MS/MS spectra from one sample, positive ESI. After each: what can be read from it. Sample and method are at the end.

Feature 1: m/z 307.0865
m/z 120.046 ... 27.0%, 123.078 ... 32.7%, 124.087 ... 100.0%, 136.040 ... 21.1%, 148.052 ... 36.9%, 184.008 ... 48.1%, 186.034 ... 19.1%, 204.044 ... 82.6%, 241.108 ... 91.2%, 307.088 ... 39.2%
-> Tentatively Cc1cc(C)nc(NS(=O)(=O)c2ccc(NC=O)cc2)n1 (C13H14N4O3S, [M+H]+). Eluted at 2.6 min.
Chance of each structure for C13H14N4O3S [M+H]+: Cc1cc(C)nc(NS(=O)(=O)c2ccc(NC=O)cc2)n1, p=70%; not listed, p=30%
Fragment ions: m/z 307.088 C13H15N4O3S+ (precursor); m/z 241.108 C13H13N4O+ loss of H2O2S; m/z 204.044 C6H10N3O3S+; m/z 186.034 C8H10O3S+•; m/z 148.052 C9H8O2+•; m/z 136.040 C7H6NO2+; m/z 124.087 C6H10N3+; m/z 123.078 C6H9N3+•

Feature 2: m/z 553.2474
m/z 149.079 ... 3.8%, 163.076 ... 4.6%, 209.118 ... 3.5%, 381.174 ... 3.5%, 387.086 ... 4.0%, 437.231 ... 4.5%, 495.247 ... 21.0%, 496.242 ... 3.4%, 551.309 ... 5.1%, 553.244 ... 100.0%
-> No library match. Formula: undetermined. Eluted at 3.1 min.

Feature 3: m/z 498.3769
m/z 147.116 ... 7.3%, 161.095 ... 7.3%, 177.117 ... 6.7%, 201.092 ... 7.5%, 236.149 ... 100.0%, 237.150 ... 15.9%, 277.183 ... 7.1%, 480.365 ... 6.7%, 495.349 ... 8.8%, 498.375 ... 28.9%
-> Tentative composition C28H52NO6+. Eluted at 6.3 min.
Fragment ions: m/z 498.375 C28H52NO6+ (precursor); m/z 236.149 C10H22NO5+; m/z 147.116 C11H15+

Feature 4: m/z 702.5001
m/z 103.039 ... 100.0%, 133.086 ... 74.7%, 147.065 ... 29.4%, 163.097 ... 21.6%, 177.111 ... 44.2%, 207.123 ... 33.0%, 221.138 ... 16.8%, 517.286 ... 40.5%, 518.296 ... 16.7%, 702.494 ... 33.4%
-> Tentative composition C34H72NO13+. Eluted at 6.4 min.
Fragment ions: m/z 702.494 C34H72NO13+ (precursor); m/z 517.286 C22H45O13+; m/z 221.138 C10H21O5+; m/z 207.123 C9H19O5+; m/z 177.111 C8H17O4+; m/z 163.097 C7H15O4+; m/z 147.065 C6H11O4+; m/z 133.086 C6H13O3+; m/z 103.039 C4H7O3+

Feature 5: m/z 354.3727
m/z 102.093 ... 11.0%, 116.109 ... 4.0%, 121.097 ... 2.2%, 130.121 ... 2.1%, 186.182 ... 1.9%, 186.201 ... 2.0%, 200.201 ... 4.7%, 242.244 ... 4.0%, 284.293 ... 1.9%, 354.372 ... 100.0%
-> Tentative composition C23H48NO+. Eluted at 9.2 min.

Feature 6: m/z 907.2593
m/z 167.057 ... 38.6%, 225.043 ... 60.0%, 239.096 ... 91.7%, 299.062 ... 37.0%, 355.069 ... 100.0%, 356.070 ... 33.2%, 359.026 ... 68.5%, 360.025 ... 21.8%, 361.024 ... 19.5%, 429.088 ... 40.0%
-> Reads as siloxane background ion. Eluted at 12.4 min.

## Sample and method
Source: Atta texana
Acquired on: maXis
Sample metadata: method: C18 reversed phase LC, maXis Q-TOF, ESI positive; setting: trash location TM; material: ant trash material; extract: dichloromethane-methanol (2:1)
Study: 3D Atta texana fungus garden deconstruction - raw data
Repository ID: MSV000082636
